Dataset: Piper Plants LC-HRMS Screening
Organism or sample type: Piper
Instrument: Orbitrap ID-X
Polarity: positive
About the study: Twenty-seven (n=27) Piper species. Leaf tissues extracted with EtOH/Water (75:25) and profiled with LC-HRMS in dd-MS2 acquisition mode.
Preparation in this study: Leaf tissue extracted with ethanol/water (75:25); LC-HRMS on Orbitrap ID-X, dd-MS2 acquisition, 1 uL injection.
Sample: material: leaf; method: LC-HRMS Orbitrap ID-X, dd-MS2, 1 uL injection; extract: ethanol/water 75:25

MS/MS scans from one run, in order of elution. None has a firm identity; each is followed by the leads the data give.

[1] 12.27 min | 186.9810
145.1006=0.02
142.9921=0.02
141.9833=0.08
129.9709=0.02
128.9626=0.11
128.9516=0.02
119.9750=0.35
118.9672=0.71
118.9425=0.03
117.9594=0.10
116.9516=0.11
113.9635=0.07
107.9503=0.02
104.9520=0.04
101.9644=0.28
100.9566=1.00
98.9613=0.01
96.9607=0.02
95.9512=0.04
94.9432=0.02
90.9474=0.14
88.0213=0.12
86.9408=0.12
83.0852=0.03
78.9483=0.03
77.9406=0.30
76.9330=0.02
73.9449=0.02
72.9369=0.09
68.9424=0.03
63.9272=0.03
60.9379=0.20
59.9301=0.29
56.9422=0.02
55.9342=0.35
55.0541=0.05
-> Likely inorganic or metal-containing ion. Confidence 0.80.

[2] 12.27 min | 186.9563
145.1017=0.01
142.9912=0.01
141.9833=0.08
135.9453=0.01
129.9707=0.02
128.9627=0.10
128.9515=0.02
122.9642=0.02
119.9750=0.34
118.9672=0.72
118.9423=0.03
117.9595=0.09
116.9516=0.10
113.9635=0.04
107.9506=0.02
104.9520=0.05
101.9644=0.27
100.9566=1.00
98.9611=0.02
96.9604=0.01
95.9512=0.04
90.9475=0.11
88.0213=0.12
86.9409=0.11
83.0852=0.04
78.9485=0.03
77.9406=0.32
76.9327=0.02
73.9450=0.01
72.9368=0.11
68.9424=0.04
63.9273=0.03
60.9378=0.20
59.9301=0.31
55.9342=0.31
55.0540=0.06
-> Likely inorganic or metal-containing ion. Confidence 0.80.

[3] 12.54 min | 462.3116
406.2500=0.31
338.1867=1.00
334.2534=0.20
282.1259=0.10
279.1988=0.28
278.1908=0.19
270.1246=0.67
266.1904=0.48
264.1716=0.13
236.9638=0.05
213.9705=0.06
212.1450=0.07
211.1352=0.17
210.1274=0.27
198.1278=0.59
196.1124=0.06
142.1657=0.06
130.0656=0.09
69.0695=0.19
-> Likely echinulin, C=CC(C)(C)c1[nH]c2c(CC=C(C)C)cc(CC=C(C)C)cc2c1CC1N=C(O)C(C)N=C1O (C29H39N3O2, [M+H]+). Likely class: Carboxylic acids and derivatives. Confidence 0.84.
Peaks:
  m/z 338.1867 C20H24N3O2+
  m/z 334.2534 C24H32N+
  m/z 278.1908 C20H24N+
  m/z 266.1904 C19H24N+
  m/z 211.1352 C15H17N+•
  m/z 210.1274 C15H16N+
  m/z 198.1278 C14H16N+
  m/z 196.1124 C14H14N+
  m/z 130.0656 C9H8N+ indolylmethyl (quinolinium)
  m/z 69.0695 C5H9+
Candidates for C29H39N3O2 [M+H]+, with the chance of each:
  echinulin, C=CC(C)(C)c1[nH]c2c(CC=C(C)C)cc(CC=C(C)C)cc2c1CC1N=C(O)C(C)N=C1O, p=84%
  C=CC(C)(C)c1[nH]c2cc(CC=C(C)C)c(CC=C(C)C)cc2c1CC1NC(=O)C(C)NC1=O, p=4%
  not listed, p=12%

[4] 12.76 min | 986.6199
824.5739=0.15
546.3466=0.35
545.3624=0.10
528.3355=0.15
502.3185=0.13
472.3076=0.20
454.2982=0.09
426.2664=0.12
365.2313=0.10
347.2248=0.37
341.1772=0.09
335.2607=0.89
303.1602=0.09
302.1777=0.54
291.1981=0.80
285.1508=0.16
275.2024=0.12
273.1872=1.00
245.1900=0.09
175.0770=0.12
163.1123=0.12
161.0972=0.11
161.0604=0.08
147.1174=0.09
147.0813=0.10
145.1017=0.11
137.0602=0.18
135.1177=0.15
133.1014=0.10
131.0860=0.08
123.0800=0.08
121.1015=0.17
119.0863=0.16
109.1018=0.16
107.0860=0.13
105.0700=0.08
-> Ion formula probably C55H88NO14+. Confidence 0.54.
Peaks:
  m/z 546.3466 C24H52NO12+
  m/z 545.3624 C36H49O4+
  m/z 365.2313 C21H33O5+
  m/z 347.2248 C24H29NO+•
  m/z 335.2607 C24H33N+•
  m/z 291.1981 C21H25N+•
  m/z 285.1508 C21H19N+•
  m/z 245.1900 C17H25O+
  m/z 163.1123 C11H15O+
  m/z 161.0604 C10H9O2+
  m/z 147.1174 C11H15+
  m/z 145.1017 C11H13+
  m/z 137.0602 C8H9O2+
  m/z 133.1014 C10H13+
  m/z 131.0860 C10H11+
  m/z 123.0800 C8H11O+
  m/z 121.1015 C9H13+
  m/z 119.0863 C9H11+
  m/z 109.1018 C8H13+
  m/z 107.0860 C8H11+
  m/z 105.0700 C8H9+
Candidates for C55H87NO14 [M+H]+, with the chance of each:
  Umirolimus, CCOCCOC1CCC(CC(C)C2CC(=O)C(C)C=C(C)C(O)C(OC)C(=O)C(C)CC(C)C=CC=CC=C(C)C(OC)CC3CCC(C)C(O)(O3)C(=O)C(=O)N3CCCCC3C(=O)O2)CC1OC, p=25%
  not listed, p=75%

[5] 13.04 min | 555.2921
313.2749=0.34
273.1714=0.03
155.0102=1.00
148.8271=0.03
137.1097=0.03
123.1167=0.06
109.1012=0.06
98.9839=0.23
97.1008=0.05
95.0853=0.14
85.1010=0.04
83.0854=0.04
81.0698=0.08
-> Probably LPI 16:0, C25H49O12P, as [M+H-H2O]+. Confidence 0.80.
Peaks:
  m/z 155.0102 C3H8O5P+
  m/z 123.1167 C9H15+
  m/z 109.1012 C8H13+
  m/z 98.9839 H4O4P+
  m/z 97.1008 C7H13+
  m/z 95.0853 C7H11+
  m/z 85.1010 C6H13+
  m/z 83.0854 C6H11+
  m/z 81.0698 C6H9+

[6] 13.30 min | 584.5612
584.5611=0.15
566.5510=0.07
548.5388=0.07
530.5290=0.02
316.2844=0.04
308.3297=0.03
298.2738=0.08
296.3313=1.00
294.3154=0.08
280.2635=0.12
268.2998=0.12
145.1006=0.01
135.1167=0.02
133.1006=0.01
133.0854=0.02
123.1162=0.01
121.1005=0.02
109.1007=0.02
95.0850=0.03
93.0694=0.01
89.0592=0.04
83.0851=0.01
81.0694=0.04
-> A weak lead: Cer 36:0;O3, C36H73NO4, [M+H]+. Confidence 0.68.
Peaks:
  m/z 584.5611 C36H74NO4+ (precursor)
  m/z 566.5510 C36H72NO3+ (loss of H2O)
  m/z 548.5388 C36H70NO2+ (loss of 2 H2O)
  m/z 316.2844 C18H38NO3+
  m/z 298.2738 C18H36NO2+
  m/z 296.3313 C20H42N+
  m/z 294.3154 C20H40N+
  m/z 280.2635 C18H34NO+
  m/z 268.2998 C18H38N+

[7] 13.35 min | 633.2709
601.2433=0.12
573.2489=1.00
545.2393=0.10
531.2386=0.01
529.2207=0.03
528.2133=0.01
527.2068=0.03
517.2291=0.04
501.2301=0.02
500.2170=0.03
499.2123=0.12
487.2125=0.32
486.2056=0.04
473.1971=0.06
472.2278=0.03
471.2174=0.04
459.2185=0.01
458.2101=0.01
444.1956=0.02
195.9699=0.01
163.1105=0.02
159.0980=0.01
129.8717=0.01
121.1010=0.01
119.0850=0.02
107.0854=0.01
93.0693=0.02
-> Mass differences fit CH4O to 601.2433, C2H4O2 to 573.2489, C6H10O4 to 487.2125.

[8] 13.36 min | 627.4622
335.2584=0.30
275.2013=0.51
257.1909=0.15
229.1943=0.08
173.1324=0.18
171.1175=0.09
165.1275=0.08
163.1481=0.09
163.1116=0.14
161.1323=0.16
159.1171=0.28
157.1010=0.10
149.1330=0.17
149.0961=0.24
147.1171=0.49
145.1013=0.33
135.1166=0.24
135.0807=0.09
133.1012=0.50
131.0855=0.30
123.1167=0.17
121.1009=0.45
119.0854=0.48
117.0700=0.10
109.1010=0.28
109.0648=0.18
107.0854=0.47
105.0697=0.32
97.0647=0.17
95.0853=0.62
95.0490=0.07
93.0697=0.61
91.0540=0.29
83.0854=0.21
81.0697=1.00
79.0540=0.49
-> Ion formula probably C39H63O6+. Confidence 0.76.
Peaks:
  m/z 335.2584 C21H35O3+
  m/z 229.1943 C17H25+
  m/z 173.1324 C13H17+
  m/z 171.1175 C13H15+
  m/z 165.1275 C11H17O+
  m/z 163.1481 C12H19+
  m/z 163.1116 C11H15O+
  m/z 161.1323 C12H17+
  m/z 159.1171 C12H15+
  m/z 157.1010 C12H13+
  m/z 149.1330 C11H17+
  m/z 149.0961 C10H13O+
  m/z 147.1171 C11H15+
  m/z 145.1013 C11H13+
  m/z 135.1166 C10H15+
  m/z 135.0807 C9H11O+
  m/z 133.1012 C10H13+
  m/z 131.0855 C10H11+
  m/z 123.1167 C9H15+
  m/z 121.1009 C9H13+
  m/z 119.0854 C9H11+
  m/z 117.0700 C9H9+
  m/z 109.1010 C8H13+
  m/z 109.0648 C7H9O+
  m/z 107.0854 C8H11+
  m/z 105.0697 C8H9+
  m/z 97.0647 C6H9O+
  m/z 95.0853 C7H11+
  m/z 95.0490 C6H7O+
  m/z 93.0697 C7H9+
  m/z 91.0540 C7H7+
  m/z 83.0854 C6H11+
  m/z 81.0697 C6H9+
  m/z 79.0540 C6H7+

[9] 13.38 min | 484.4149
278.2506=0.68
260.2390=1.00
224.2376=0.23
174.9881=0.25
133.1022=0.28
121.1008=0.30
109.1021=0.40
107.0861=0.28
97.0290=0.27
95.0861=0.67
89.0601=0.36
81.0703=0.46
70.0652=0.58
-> Low-mass fragments fit 121.1008 C9H13+, 89.0601 C4H9O2+, 81.0703 C6H9+, 70.0652 C4H8N+.

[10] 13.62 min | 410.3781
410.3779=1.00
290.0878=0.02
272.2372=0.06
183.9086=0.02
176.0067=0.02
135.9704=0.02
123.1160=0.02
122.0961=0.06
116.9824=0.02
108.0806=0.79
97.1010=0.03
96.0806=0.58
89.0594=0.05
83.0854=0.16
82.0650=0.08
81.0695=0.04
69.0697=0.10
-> Likely formula C29H47N ([M+H]+, ion C29H48N+). Confidence 0.75.
Peaks:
  m/z 410.3779 C29H48N+ (precursor)
  m/z 272.2372 C19H30N+
  m/z 122.0961 C8H12N+
  m/z 108.0806 C7H10N+
  m/z 97.1010 C7H13+
  m/z 96.0806 C6H10N+
  m/z 83.0854 C6H11+
  m/z 82.0650 C5H8N+
  m/z 81.0695 C6H9+
  m/z 69.0697 C5H9+
Candidates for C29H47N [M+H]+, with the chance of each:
  CCC(C=CC(C)C1CCC2C3CCC4=CC(=N)CCC4(C)C3CCC12C)C(C)C (in silico), p=18%
  not listed, p=82%

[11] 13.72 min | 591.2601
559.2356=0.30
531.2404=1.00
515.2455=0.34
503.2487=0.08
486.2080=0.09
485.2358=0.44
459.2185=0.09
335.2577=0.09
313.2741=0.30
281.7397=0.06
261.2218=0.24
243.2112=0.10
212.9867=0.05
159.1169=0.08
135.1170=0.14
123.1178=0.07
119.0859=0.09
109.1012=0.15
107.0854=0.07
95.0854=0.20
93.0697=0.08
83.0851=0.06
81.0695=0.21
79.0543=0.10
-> Low-mass fragments fit 159.1169 C12H15+, 135.1170 C10H15+, 119.0859 C9H11+, 109.1012 C8H13+, 107.0854 C8H11+, 95.0854 C7H11+, 93.0697 C7H9+, 83.0851 C6H11+, 81.0695 C6H9+, 79.0543 C6H7+.

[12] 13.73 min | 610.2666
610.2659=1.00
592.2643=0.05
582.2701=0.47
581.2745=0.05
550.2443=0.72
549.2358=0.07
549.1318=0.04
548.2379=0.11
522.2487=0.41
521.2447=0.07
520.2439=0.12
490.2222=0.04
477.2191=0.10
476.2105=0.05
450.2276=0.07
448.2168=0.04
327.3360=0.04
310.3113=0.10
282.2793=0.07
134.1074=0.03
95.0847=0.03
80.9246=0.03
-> Mass differences fit CO to 582.2701, C2H4O2 to 550.2443.

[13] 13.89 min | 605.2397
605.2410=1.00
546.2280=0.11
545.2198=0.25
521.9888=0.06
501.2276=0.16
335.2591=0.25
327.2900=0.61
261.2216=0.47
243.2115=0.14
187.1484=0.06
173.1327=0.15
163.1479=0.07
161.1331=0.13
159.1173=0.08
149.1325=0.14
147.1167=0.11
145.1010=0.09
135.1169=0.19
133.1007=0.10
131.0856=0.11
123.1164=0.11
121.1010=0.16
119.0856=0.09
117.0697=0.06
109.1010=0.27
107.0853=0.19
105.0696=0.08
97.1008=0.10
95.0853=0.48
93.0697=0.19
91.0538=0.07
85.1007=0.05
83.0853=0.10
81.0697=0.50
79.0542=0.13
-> Low-mass fragments fit 173.1327 C13H17+, 163.1479 C12H19+, 149.1325 C11H17+, 147.1167 C11H15+, 145.1010 C11H13+, 135.1169 C10H15+, 133.1007 C10H13+, 131.0856 C10H11+, 123.1164 C9H15+, 121.1010 C9H13+, 119.0856 C9H11+, 117.0697 C9H9+, 109.1010 C8H13+, 107.0853 C8H11+, 105.0696 C8H9+, 97.1008 C7H13+, 95.0853 C7H11+, 93.0697 C7H9+, 91.0538 C7H7+, 85.1007 C6H13+, 83.0853 C6H11+, 81.0697 C6H9+, 79.0542 C6H7+.

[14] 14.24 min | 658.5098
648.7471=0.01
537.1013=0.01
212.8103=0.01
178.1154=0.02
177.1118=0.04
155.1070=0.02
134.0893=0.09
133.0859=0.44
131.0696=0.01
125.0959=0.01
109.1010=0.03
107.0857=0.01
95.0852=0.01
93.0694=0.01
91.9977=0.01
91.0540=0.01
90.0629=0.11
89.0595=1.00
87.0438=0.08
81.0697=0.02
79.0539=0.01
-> Likely formula C33H68O11 ([M+NH4]+, ion C33H72NO11+). Confidence 0.73.
Peaks:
  m/z 133.0859 C6H13O3+
  m/z 89.0595 C4H9O2+
  m/z 87.0438 C4H7O2+
Candidates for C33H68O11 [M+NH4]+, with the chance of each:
  CCCCCCCCCCCC(C)OCCOCCOCCOCCOCCOCCOCCOCCOCCOCCO, p=21%
  C13-Alcohol-10-ethoxylate, CCCCCCCCCCCCCOCCOCCOCCOCCOCCOCCOCCOCCOCCOCCO, p=17%
  not listed, p=62%

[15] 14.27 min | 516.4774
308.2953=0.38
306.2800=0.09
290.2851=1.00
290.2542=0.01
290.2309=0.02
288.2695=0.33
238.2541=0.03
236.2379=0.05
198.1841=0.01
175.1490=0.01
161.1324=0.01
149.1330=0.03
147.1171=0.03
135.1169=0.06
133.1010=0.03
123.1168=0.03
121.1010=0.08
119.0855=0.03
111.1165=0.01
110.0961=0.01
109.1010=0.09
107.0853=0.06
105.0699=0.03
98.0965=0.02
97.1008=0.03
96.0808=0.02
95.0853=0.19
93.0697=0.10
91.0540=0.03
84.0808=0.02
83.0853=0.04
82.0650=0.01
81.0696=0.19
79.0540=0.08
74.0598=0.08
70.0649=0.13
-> Ion formula probably C34H62NO2+.

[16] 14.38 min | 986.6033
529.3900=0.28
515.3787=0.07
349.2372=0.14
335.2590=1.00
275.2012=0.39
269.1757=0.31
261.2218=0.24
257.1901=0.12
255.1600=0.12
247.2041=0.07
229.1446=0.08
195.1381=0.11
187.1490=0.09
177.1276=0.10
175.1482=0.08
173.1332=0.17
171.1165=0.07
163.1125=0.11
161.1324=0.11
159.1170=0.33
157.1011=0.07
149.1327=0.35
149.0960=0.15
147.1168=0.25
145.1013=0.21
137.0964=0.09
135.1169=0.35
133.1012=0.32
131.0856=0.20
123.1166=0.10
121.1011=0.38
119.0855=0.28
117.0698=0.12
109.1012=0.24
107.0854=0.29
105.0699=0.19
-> Low-mass fragments fit 171.1165 C13H15+, 161.1324 C12H17+, 159.1170 C12H15+, 157.1011 C12H13+, 149.1327 C11H17+, 149.0960 C10H13O+, 147.1168 C11H15+, 145.1013 C11H13+, 137.0964 C9H13O+, 135.1169 C10H15+, 133.1012 C10H13+, 131.0856 C10H11+, 123.1166 C9H15+, 121.1011 C9H13+, 119.0855 C9H11+, 117.0698 C9H9+, 109.1012 C8H13+, 107.0854 C8H11+, 105.0699 C8H9+.
